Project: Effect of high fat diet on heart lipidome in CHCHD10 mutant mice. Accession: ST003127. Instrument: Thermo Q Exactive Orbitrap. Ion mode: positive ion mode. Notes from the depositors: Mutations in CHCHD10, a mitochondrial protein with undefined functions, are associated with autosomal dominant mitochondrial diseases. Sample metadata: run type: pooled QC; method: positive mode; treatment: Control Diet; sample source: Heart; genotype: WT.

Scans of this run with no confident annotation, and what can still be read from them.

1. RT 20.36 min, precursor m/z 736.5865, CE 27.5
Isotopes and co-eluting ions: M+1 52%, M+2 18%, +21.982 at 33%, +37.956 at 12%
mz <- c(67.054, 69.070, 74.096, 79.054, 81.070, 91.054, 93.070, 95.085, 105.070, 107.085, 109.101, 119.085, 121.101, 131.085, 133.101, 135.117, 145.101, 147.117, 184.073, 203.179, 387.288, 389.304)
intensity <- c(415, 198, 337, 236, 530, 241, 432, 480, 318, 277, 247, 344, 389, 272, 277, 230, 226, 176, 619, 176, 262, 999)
Candidate ion formulas, none certain: C47H78NO5+, score 0.82. If C47H78NO5+: assigned ions: 389.304 C25H41O3+, 387.288 C25H39O3+, 203.179 C15H23+, 147.117 C11H15+, 145.101 C11H13+, 135.117 C10H15+, 133.101 C10H13+, 131.085 C10H11+, 121.101 C9H13+, 119.085 C9H11+, 109.101 C8H13+, 107.085 C8H11+, 105.070 C8H9+, 95.085 C7H11+, 93.070 C7H9+, 91.054 C7H7+, 81.070 C6H9+, 79.054 C6H7+, 69.070 C5H9+, 67.054 C5H7+. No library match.

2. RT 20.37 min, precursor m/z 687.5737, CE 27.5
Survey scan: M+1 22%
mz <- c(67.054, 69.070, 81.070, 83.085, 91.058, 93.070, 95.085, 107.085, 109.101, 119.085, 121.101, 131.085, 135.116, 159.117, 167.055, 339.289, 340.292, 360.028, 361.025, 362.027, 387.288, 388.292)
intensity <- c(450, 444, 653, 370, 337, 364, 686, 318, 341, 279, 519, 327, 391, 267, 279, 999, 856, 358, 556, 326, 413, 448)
Ion formula C43H76NO5+; adduct and structure open. Likely class: Glycerolipids. The selected precursor is its M+1 isotope peak. Estimated probability 0.96.

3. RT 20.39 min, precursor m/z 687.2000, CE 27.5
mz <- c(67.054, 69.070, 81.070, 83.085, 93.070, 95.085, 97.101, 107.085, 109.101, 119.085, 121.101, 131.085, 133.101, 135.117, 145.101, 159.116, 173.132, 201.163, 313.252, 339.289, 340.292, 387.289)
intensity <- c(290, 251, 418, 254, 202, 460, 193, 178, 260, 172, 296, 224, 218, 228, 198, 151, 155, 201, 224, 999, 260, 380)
Fragments with one fitting formula: 173.132 C13H17+, 159.116 C12H15+, 145.101 C11H13+, 135.117 C10H15+, 133.101 C10H13+, 131.085 C10H11+, 121.101 C9H13+, 119.085 C9H11+, 109.101 C8H13+, 107.085 C8H11+, 97.101 C7H13+, 95.085 C7H11+, 93.070 C7H9+, 83.085 C6H11+, 81.070 C6H9+, 69.070 C5H9+, 67.054 C5H7+. No confident formula. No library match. The spectrum may be mixed.
